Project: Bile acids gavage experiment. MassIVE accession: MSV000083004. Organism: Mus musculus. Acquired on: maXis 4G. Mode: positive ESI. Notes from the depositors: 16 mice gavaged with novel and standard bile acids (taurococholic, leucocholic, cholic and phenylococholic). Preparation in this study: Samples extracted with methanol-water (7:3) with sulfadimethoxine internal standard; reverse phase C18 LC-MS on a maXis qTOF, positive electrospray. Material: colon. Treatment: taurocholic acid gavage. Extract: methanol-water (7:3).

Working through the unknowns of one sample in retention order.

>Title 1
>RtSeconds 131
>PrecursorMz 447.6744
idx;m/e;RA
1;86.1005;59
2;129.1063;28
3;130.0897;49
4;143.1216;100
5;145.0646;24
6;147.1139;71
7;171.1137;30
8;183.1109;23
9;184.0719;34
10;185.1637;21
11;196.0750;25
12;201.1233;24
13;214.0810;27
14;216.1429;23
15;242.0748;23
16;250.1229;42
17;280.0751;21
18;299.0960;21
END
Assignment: Low-mass fragments fit 171.1137 C8H15N2O2+, 147.1139 C6H15N2O2+.

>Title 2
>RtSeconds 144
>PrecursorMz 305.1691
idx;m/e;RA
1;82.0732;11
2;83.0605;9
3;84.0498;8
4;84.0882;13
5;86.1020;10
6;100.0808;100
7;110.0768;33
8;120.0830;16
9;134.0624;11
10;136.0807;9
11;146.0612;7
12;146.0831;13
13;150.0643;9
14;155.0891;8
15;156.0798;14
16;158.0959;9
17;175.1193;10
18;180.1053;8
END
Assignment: Low-mass fragments fit 83.0605 C4H7N2+.

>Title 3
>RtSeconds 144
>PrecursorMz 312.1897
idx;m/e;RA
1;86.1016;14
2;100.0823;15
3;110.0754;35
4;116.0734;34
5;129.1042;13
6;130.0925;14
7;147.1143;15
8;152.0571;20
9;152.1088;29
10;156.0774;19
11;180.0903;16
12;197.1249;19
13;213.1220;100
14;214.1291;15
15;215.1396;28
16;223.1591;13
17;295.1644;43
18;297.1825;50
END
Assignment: No confident match or formula.

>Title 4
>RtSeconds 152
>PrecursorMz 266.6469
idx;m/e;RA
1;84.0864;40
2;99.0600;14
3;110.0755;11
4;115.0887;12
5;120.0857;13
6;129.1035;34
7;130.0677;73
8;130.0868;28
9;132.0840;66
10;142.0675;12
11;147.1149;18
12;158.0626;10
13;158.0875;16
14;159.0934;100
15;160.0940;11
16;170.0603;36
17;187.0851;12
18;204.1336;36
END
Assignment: Not annotated.

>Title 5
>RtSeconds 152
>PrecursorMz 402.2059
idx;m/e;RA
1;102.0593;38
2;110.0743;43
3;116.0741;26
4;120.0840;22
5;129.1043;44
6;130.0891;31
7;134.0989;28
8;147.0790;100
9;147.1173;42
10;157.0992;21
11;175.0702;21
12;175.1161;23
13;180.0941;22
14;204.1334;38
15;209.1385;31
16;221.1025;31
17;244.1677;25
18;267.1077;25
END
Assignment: Low-mass fragments fit 147.1173 C11H15+.

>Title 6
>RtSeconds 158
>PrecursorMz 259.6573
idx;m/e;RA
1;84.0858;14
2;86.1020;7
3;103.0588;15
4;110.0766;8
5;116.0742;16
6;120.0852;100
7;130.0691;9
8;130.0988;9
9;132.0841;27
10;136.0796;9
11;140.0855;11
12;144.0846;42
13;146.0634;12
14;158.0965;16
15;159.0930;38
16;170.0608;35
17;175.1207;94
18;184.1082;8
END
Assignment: Not annotated.

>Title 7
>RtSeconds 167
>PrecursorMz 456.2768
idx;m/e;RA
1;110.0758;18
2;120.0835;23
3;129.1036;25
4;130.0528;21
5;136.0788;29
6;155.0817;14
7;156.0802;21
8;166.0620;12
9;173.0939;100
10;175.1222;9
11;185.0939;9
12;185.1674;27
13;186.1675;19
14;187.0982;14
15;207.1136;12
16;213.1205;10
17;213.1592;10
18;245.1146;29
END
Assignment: No annotation.

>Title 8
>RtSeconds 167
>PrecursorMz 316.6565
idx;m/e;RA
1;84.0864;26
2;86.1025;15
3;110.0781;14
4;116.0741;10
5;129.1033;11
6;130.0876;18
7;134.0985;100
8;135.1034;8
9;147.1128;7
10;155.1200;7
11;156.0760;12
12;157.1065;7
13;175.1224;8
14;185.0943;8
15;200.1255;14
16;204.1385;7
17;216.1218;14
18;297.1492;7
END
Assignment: No annotation.

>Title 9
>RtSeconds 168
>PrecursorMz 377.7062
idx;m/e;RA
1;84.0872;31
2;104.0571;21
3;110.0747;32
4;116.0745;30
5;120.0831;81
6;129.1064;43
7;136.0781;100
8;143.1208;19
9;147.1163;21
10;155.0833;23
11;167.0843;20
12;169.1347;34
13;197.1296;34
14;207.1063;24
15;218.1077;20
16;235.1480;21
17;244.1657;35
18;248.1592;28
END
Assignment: Low-mass fragments fit 169.1347 C9H17N2O+.

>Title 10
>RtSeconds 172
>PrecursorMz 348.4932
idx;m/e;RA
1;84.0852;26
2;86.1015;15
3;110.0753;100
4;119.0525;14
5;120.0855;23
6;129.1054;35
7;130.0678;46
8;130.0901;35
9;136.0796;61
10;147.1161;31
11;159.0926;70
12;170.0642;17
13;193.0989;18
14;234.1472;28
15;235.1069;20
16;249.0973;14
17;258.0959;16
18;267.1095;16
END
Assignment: Unknown.

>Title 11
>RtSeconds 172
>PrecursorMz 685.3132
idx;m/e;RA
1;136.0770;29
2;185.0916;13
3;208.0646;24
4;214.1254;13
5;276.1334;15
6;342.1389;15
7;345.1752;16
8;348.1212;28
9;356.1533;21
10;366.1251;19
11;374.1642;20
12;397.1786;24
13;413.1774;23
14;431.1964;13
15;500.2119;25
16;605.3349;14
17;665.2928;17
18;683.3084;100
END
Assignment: Not annotated.

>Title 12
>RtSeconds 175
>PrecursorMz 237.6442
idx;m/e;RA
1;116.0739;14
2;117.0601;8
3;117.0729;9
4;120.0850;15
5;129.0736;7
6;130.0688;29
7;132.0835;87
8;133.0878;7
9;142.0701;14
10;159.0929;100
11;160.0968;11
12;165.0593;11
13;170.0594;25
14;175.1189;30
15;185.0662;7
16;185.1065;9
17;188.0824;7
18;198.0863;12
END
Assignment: Unassigned.

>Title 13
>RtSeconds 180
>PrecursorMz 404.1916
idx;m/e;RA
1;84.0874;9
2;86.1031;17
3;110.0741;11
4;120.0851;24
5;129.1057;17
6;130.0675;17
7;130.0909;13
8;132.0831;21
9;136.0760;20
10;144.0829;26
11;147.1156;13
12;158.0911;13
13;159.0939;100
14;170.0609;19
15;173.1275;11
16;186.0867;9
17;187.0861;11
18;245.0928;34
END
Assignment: Tentative composition C19H26N5O5+. A better scan would help confirm this. Some main peaks are unassigned, so the spectrum may be mixed.

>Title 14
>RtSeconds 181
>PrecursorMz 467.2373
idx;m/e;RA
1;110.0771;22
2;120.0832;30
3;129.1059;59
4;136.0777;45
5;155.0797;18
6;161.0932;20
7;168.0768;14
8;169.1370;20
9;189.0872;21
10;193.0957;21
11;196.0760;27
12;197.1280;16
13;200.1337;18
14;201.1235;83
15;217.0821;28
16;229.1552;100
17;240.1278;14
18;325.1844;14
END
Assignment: Low-mass fragments fit 161.0932 C6H13N2O3+.

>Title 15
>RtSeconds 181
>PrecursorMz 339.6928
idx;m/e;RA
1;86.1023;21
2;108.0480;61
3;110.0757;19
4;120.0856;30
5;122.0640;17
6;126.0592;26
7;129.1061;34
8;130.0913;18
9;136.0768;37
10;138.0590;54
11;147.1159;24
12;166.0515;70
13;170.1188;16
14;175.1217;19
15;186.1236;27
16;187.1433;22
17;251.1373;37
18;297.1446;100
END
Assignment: Low-mass fragments fit 136.0768 C8H10NO+. Commonly read as 136.0768 (tyrosine immonium), though other structures fit.

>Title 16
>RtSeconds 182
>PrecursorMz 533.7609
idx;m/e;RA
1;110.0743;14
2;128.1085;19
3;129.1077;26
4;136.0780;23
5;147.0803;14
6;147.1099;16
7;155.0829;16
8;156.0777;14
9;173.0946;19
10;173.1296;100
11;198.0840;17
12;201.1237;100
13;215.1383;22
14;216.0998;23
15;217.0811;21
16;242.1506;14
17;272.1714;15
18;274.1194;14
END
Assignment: Low-mass fragments fit 173.1296 C8H17N2O2+, 156.0777 C6H10N3O2+.

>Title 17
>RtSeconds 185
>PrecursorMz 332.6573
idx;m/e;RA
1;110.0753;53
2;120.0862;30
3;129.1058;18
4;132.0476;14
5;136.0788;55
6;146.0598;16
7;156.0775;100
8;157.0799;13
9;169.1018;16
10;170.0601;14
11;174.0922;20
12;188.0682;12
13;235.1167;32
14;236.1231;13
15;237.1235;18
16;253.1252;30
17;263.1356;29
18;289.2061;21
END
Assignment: Unknown.

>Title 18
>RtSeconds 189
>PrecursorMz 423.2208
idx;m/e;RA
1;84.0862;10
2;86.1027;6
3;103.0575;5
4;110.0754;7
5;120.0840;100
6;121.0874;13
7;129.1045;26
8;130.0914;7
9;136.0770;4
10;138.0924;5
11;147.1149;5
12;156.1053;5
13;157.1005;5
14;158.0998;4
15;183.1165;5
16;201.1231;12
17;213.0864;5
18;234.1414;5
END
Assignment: Tentative composition C20H31N4O6+. A better scan would help confirm this. Some main peaks are unassigned, so the spectrum may be mixed.

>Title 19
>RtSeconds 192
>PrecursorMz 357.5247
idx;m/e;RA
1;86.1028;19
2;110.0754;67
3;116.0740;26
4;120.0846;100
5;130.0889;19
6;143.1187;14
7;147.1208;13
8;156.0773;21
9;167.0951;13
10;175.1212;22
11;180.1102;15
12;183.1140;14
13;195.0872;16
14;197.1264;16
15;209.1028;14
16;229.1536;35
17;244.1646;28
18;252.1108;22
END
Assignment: Low-mass fragments fit 156.0773 C6H10N3O2+, 143.1187 C7H15N2O+.

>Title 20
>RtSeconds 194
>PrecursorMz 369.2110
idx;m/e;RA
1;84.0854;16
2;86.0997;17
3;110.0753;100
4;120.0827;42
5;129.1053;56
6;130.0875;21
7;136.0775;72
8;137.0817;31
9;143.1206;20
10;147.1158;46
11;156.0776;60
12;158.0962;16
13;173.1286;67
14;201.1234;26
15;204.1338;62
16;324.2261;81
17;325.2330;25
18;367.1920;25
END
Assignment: Low-mass fragments fit 156.0776 C6H10N3O2+, 130.0875 C6H12NO2+.

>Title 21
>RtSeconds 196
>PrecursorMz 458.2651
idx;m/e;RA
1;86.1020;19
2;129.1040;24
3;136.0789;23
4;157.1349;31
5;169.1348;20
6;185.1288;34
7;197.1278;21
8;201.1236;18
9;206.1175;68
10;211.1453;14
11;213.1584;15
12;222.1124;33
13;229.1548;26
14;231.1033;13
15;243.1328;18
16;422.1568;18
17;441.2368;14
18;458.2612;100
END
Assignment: Low-mass fragments fit 169.1348 C9H17N2O+.

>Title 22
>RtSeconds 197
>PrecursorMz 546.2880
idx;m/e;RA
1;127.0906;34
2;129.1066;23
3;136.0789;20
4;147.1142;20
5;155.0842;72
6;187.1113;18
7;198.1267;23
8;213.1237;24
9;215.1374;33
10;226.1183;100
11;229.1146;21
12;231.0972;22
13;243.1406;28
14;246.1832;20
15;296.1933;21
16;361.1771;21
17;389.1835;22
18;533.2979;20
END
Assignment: Unassigned.

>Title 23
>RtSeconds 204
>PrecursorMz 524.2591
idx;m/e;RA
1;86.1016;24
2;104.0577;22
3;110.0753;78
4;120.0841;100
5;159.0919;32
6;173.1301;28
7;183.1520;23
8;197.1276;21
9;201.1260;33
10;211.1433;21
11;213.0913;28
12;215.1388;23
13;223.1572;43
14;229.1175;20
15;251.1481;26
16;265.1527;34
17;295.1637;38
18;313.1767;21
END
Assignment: Unassigned.

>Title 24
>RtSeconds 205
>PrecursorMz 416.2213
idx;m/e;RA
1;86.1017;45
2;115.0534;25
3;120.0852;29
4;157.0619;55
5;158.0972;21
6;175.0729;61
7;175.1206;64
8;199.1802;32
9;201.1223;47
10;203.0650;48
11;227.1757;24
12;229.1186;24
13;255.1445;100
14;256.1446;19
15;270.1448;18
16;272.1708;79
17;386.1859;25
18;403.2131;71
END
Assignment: Low-mass fragments fit 158.0972 C11H12N+, 157.0619 C6H9N2O3+.

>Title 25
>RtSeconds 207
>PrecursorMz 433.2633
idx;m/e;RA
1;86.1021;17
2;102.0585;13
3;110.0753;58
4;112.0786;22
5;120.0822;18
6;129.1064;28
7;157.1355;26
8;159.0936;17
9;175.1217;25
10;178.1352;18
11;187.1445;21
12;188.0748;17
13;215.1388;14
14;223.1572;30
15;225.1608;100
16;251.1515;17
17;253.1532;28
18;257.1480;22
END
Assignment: Unknown.
